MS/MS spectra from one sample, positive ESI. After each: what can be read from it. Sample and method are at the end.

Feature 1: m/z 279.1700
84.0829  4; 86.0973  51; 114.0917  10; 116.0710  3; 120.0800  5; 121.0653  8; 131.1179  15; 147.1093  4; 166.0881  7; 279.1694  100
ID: C15H23N2O3+; most likely C15H22N2O3 as [M+H]+. No structure assigned. Likely class: Carboxylic acids and derivatives. Estimated probability 0.84. Eluted at 2.2 min.
Chance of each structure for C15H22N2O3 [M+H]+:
- H-Ile-Phe, CCC(C)C(N)C(=O)NC(Cc1ccccc1)C(=O)O: 0.15
- H-Leu-Phe-OH, CC(C)CC(N)C(=O)NC(Cc1ccccc1)C(=O)O: 0.06
- other: 0.79
Fragment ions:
- 86.0973 C5H12N+
- 114.0917 C6H12NO+
- 116.0710 C5H10NO2+
- 120.0800 C8H10N+
- 121.0653 C8H9O+
- 131.1179 C6H15N2O+
- 279.1694 C15H23N2O3+ (precursor)

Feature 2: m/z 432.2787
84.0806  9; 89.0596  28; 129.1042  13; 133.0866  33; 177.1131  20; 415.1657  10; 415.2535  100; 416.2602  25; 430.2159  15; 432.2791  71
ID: [M+NH4]+ of C18H38O10, probably Nonaethylene glycol, OCCOCCOCCOCCOCCOCCOCCOCCOCCO. Likely class: Organooxygen compounds. This scan alone may not settle the call. Estimated probability 0.81. Eluted at 2.2 min.
Chance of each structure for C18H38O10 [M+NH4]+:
- Nonaethylene glycol, OCCOCCOCCOCCOCCOCCOCCOCCOCCO: 0.81
- other: 0.19
Fragment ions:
- 89.0596 C4H9O2+
- 133.0866 C6H13O3+
- 177.1131 C8H17O4+
- 415.2535 C18H39O10+ (loss of NH3)
- 432.2791 C18H42NO10+ (precursor)

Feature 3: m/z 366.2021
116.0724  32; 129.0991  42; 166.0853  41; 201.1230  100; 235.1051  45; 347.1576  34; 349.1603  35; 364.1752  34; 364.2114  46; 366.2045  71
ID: Ion formula probably C18H28N3O5+. This scan alone may not settle the call. Eluted at 2.2 min.

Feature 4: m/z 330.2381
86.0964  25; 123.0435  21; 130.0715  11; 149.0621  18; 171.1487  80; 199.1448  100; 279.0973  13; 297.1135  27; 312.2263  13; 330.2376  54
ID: C16H32N3O4+; most likely C16H31N3O4 as [M+H]+. No structure assigned. Estimated probability 0.80. Eluted at 2.2 min.
Fragment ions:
- 86.0964 C5H12N+
- 123.0435 C7H7O2+
- 171.1487 C9H19N2O+
- 199.1448 C10H19N2O2+
- 312.2263 C16H30N3O3+ (loss of H2O)
- 330.2376 C16H32N3O4+ (precursor)

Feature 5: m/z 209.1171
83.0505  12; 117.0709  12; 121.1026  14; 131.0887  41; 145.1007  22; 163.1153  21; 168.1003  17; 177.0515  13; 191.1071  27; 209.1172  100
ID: Ion formula C12H17O3+; adduct and structure open. Eluted at 2.2 min.

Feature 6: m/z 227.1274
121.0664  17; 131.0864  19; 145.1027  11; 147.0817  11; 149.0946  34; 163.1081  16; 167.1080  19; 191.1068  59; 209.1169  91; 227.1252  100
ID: Precursor loses H2O to 209.1169, 2 H2O to 191.1068. Small ions: 167.1080 C10H15O2+. Eluted at 2.2 min.

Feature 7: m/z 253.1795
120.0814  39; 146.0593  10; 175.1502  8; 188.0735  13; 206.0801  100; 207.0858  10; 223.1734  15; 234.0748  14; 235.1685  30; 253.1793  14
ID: Precursor loses H2O to 235.1685. Eluted at 2.2 min.

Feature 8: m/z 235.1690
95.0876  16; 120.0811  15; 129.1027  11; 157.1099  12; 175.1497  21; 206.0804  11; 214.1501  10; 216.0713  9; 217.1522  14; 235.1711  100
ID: Unknown. Eluted at 2.2 min.

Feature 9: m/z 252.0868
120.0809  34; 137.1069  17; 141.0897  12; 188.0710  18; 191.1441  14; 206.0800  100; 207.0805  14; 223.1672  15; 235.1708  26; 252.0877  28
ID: C12H14NO5+; most likely C12H13NO5 as [M+H]+. No structure assigned. Estimated probability 0.81. Eluted at 2.3 min.
Chance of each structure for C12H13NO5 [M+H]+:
- n-carboxyacetyl-d-phenylalanine, O=C(O)CC(=O)NC(Cc1ccccc1)C(=O)O: 0.07
- O=C(CO)C(=O)NC(Cc1ccccc1)C(=O)O (in silico): 0.03
- other: 0.90
Fragment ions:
- 120.0809 C8H10N+
- 188.0710 C11H10NO2+ (loss of CH2O2 + H2O)
- 206.0800 C11H12NO3+ (loss of CH2O2)
- 252.0877 C12H14NO5+ (precursor)

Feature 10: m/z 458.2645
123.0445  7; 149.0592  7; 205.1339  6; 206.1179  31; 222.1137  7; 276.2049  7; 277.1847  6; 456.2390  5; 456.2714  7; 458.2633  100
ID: Ion formula probably C25H36N3O5+. Estimated probability 0.60. Eluted at 2.3 min.
Fragment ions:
- 123.0445 C7H7O2+
- 149.0592 C9H9O2+
- 205.1339 C12H17N2O+
- 206.1179 C12H16NO2+
- 222.1137 C12H16NO3+
- 458.2633 C25H36N3O5+ (precursor)

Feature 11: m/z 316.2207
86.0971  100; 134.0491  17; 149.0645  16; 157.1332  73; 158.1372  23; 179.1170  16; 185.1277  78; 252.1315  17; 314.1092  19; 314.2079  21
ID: Ion formula probably C15H30N3O4+. This scan alone may not settle the call. Eluted at 2.3 min.

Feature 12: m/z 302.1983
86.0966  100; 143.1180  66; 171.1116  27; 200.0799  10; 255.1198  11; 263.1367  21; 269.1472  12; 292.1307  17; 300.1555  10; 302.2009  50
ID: Small ions: 86.0966 C5H12N+. Eluted at 2.3 min.

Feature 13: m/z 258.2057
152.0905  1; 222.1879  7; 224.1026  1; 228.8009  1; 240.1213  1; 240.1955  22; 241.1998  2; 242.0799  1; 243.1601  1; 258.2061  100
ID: C14H28NO3+; most likely C14H27NO3 as [M+H]+. No structure assigned. This scan alone may not settle the call. Estimated probability 0.77. Eluted at 2.3 min.
Fragment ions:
- 240.1955 C14H26NO2+ (loss of H2O)
- 258.2061 C14H28NO3+ (precursor)

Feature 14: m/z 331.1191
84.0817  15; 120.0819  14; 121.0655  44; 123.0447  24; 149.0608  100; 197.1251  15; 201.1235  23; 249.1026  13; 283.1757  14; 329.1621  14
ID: Small ions: 121.0655 C8H9O+, 120.0819 C8H10N+, 84.0817 C5H10N+. Candidate ion formulas, none certain: C17H20N2O3P+ 0.09. Eluted at 2.3 min.

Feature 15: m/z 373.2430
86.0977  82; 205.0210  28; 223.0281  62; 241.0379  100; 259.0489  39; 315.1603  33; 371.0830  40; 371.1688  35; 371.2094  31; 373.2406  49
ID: Ion formula probably C17H33N4O5+. This scan alone may not settle the call. Much of the strong signal is not assigned to this ion. Eluted at 2.3 min.

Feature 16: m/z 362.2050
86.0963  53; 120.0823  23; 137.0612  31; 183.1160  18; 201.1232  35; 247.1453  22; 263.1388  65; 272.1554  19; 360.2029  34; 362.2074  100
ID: Ion formula probably C19H28N3O4+. This scan alone may not settle the call. Eluted at 2.3 min.

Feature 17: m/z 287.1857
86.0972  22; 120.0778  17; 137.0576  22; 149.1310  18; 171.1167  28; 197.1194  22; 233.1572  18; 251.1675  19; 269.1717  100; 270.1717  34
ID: Small ions: 86.0972 C5H12N+. Eluted at 2.4 min.

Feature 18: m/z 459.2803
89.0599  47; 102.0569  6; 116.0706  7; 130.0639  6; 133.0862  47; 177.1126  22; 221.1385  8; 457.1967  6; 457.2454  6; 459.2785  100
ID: Small ions: 116.0706 C5H10NO2+, 89.0599 C4H9O2+. Eluted at 2.4 min.

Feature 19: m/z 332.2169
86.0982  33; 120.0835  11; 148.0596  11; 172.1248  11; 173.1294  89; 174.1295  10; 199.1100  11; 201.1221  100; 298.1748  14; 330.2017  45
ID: C15H30N3O5+; most likely C15H29N3O5 as [M+H]+. No structure assigned. Likely class: Carboxylic acids and derivatives. This scan alone may not settle the call. Estimated probability 0.89. Eluted at 2.4 min.
Chance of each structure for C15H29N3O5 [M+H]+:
- Ser-Leu-Leu, CC(C)CC(NC(=O)C(CC(C)C)NC(=O)C(N)CO)C(=O)O: 0.19
- Ser-Leu-Ile, CCC(C)C(NC(=O)C(CC(C)C)NC(=O)C(N)CO)C(=O)O: 0.08
- Ser-Ile-Leu, CCC(C)C(NC(=O)C(N)CO)C(=O)NC(CC(C)C)C(=O)O: 0.06
- Ser-Ile-Ile, CCC(C)C(NC(=O)C(NC(=O)C(N)CO)C(C)CC)C(=O)O: 0.04
- other: 0.63
Fragment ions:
- 148.0596 C5H10NO4+
- 173.1294 C8H17N2O2+
- 201.1221 C9H17N2O3+
- 298.1748 C14H24N3O4+ (loss of CH6O)

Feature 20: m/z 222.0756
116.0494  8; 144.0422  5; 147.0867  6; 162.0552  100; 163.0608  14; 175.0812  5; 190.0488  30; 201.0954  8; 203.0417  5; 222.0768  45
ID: Ion formula C11H12NO4+; adduct and structure open. This scan alone may not settle the call. Estimated probability 0.97. Eluted at 2.4 min.
Fragment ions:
- 116.0494 C8H6N+
- 162.0552 C9H8NO2+ (loss of C2H4O2)
- 190.0488 C10H8NO3+ (loss of CH4O)
- 222.0768 C11H12NO4+ (precursor)

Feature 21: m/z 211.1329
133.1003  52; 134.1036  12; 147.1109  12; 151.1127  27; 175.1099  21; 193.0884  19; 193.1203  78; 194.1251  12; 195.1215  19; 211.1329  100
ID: Precursor loses C2H4O2 to 151.1127. Small ions: 151.1127 C10H15O+. Eluted at 2.4 min.

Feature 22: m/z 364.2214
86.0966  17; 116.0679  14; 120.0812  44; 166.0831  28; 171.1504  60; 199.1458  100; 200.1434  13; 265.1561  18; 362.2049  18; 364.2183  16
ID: C19H30N3O4+; most likely C19H29N3O4 as [M+H]+. No structure assigned. This scan alone may not settle the call. Estimated probability 0.74. Eluted at 2.4 min.
Chance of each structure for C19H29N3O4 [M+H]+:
- Val-Val-Phe, CC(C)C(N)C(=O)NC(C(=O)NC(Cc1ccccc1)C(=O)O)C(C)C: 0.08
- CCCC(=O)NC(CCCCN)C(=O)NC(Cc1ccccc1)C(=O)O (in silico): 0.03
- other: 0.89
Fragment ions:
- 86.0966 C5H12N+
- 120.0812 C8H10N+
- 166.0831 C4H12N3O4+
- 171.1504 C9H19N2O+
- 199.1458 C10H19N2O2+
- 200.1434 C14H18N+
- 265.1561 C14H21N2O3+ (loss of C5H9NO)

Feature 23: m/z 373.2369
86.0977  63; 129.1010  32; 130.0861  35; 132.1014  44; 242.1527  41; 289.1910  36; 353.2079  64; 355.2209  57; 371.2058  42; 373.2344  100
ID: Small ions: 86.0977 C5H12N+. Eluted at 2.5 min.

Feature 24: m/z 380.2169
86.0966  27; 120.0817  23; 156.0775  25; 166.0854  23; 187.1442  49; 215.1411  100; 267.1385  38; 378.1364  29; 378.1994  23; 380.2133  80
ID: Small ions: 120.0817 C8H10N+, 86.0966 C5H12N+. Candidate ion formulas, none certain: C19H30N3O5+ 0.08. Eluted at 2.5 min.

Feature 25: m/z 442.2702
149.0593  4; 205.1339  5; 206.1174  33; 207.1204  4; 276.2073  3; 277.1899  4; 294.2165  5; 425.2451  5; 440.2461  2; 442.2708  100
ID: C25H36N3O4+; most likely C25H35N3O4 as [M+H]+. No structure assigned. Estimated probability 0.84. Eluted at 2.5 min.
Chance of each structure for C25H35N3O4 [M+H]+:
- NCCCCN(CCCNC(=O)CCc1ccc(O)cc1)C(=O)CCc1ccc(O)cc1 (in silico): 0.11
- O=C(CCc1ccc(O)cc1)NCCCCNCCCNC(=O)CCc1ccc(O)cc1 (in silico): 0.05
- other: 0.84
Fragment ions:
- 149.0593 C9H9O2+
- 205.1339 C12H17N2O+
- 206.1174 C12H16NO2+
- 276.2073 C16H26N3O+
- 277.1899 C16H25N2O2+
- 294.2165 C16H28N3O2+
- 425.2451 C25H33N2O4+ (loss of NH3)
- 442.2708 C25H36N3O4+ (precursor)

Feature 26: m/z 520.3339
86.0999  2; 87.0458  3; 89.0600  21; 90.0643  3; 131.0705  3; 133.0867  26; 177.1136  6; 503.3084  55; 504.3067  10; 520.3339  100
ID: [M+NH4]+ of C22H46O12, probably undecaethylene glycol, OCCOCCOCCOCCOCCOCCOCCOCCOCCOCCOCCO. Estimated probability 0.83. Eluted at 2.5 min.
Chance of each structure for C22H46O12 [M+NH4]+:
- undecaethylene glycol, OCCOCCOCCOCCOCCOCCOCCOCCOCCOCCOCCO: 0.83
- other: 0.17
Fragment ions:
- 89.0600 C4H9O2+
- 131.0705 C6H11O3+
- 133.0867 C6H13O3+
- 177.1136 C8H17O4+
- 503.3084 C22H47O12+ (loss of NH3)
- 520.3339 C22H50NO12+ (precursor)

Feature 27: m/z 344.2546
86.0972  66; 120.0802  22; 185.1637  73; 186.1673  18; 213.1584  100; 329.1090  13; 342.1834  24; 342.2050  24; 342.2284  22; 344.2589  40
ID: Ion formula probably C17H34N3O4+. Estimated probability 0.58. Eluted at 2.6 min.
Chance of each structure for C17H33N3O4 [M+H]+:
- Leu-Val-Leu, CC(C)CC(N)C(=O)NC(C(=O)NC(CC(C)C)C(=O)O)C(C)C: 0.09
- Ile-Val-Leu, CCC(C)C(N)C(=O)NC(C(=O)NC(CC(C)C)C(=O)O)C(C)C: 0.04
- Leu-Val-Ile, CCC(C)C(NC(=O)C(NC(=O)C(N)CC(C)C)C(C)C)C(=O)O: 0.04
- Val-Ile-Ile, CCC(C)C(NC(=O)C(NC(=O)C(N)C(C)C)C(C)CC)C(=O)O: 0.04
- Val-Ile-Leu, CCC(C)C(NC(=O)C(N)C(C)C)C(=O)NC(CC(C)C)C(=O)O: 0.04
- other: 0.75
Fragment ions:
- 86.0972 C5H12N+
- 120.0802 C8H10N+
- 185.1637 C10H21N2O+
- 213.1584 C11H21N2O2+

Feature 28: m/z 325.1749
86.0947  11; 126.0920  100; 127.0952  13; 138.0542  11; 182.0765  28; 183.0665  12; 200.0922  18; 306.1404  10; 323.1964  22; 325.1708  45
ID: Ion formula probably C16H25N2O5+. This scan alone may not settle the call. Estimated probability 0.73. Eluted at 2.6 min.
Fragment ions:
- 126.0920 C7H12NO+
- 138.0542 C7H8NO2+
- 183.0665 C9H11O4+
- 200.0922 C9H14NO4+

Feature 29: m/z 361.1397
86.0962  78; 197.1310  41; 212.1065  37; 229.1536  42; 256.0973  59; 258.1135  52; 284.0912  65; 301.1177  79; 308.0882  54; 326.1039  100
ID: Ion formula probably C18H21N2O6+. Estimated probability 0.61. Eluted at 2.6 min.
Fragment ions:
- 86.0962 C5H12N+
- 197.1310 C15H17+
- 212.1065 C14H14NO+
- 256.0973 C15H14NO3+
- 258.1135 C15H16NO3+
- 284.0912 C16H14NO4+ (loss of C2H7NO2)
- 301.1177 C16H17N2O4+ (loss of C2H4O2)
- 326.1039 C18H16NO5+ (loss of H2O + NH3)

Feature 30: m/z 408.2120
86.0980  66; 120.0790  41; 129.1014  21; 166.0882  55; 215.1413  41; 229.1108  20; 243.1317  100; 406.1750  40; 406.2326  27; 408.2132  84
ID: C20H30N3O6+; most likely C20H29N3O6 as [M+H]+. No structure assigned. Eluted at 2.6 min.

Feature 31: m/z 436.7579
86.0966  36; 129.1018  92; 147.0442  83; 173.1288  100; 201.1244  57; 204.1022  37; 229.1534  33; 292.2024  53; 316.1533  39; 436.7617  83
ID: Small ions: 86.0966 C5H12N+. Eluted at 2.6 min.

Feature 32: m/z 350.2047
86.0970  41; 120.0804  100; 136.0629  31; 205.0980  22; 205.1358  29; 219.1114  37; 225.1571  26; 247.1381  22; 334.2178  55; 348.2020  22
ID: Ion formula C18H28N3O4+; adduct and structure open. This scan alone may not settle the call. Eluted at 2.6 min.

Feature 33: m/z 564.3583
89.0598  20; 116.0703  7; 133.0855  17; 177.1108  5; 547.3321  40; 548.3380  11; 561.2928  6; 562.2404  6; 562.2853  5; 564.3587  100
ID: [M+NH4]+ of C24H50O13, probably dodecaethylene glycol, OCCOCCOCCOCCOCCOCCOCCOCCOCCOCCOCCOCCO. Likely class: Organooxygen compounds. Estimated probability 0.83. Eluted at 2.7 min.
Chance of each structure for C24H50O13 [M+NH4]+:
- dodecaethylene glycol, OCCOCCOCCOCCOCCOCCOCCOCCOCCOCCOCCOCCO: 0.83
- other: 0.17
Fragment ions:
- 89.0598 C4H9O2+
- 133.0855 C6H13O3+
- 177.1108 C8H17O4+
- 547.3321 C24H51O13+ (loss of NH3)
- 564.3587 C24H54NO13+ (precursor)

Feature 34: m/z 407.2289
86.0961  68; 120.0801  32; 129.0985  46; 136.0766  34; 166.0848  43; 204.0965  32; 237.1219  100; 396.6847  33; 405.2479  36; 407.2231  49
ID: Ion formula probably C20H31N4O5+. This ion alone may not settle the call. Estimated probability 0.54. Eluted at 2.7 min.
Fragment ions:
- 86.0961 C5H12N+
- 120.0801 C8H10N+
- 136.0766 C8H10NO+
- 204.0965 C7H14N3O4+
- 237.1219 C12H17N2O3+

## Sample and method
Sample origin: Mus musculus
Mass spectrometer: maXis
Treatment: Streptococcus with PIC
Material: cecum
Study: CalTech murine model autism study
Repository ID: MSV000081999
